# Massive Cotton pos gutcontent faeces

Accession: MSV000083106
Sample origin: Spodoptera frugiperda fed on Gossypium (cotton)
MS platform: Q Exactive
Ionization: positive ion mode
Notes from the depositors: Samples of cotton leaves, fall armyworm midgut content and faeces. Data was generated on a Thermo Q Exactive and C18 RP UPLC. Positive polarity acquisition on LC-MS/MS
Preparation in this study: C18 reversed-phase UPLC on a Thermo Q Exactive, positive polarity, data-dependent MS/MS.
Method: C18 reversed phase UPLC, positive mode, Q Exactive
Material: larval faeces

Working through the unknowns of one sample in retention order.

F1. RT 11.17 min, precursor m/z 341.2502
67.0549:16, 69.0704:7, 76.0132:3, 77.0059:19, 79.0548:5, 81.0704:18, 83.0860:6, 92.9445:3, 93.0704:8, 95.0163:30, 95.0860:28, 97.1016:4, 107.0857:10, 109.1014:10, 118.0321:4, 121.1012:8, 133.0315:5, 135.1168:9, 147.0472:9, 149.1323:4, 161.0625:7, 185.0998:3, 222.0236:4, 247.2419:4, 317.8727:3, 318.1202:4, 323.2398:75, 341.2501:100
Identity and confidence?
Low-mass fragments fit 149.1323 C11H17+, 135.1168 C10H15+, 121.1012 C9H13+, 109.1014 C8H13+, 107.0857 C8H11+, 95.0860 C7H11+, 93.0704 C7H9+, 83.0860 C6H11+, 81.0704 C6H9+, 79.0548 C6H7+, 69.0704 C5H9+, 67.0549 C5H7+.

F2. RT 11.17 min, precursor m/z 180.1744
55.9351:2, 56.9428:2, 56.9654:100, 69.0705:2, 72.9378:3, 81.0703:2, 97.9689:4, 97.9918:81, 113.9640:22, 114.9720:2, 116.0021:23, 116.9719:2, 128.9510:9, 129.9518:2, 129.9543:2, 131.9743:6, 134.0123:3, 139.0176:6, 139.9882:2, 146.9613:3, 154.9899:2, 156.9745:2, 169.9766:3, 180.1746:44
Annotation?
Ion formula probably C12H22N+. Possibly formed in the source. Much of the strong signal is not assigned to this ion.

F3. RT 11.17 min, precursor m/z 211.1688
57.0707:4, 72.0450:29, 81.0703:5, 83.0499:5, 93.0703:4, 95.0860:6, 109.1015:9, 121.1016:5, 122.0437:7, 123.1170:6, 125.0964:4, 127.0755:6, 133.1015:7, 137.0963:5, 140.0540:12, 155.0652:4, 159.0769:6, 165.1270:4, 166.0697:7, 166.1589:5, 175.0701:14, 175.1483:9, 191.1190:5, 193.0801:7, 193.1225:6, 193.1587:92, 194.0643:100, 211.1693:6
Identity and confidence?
Likely formula C13H22O2 ([M+H]+, ion C13H23O2+). Much of the strong signal is not assigned to this ion.
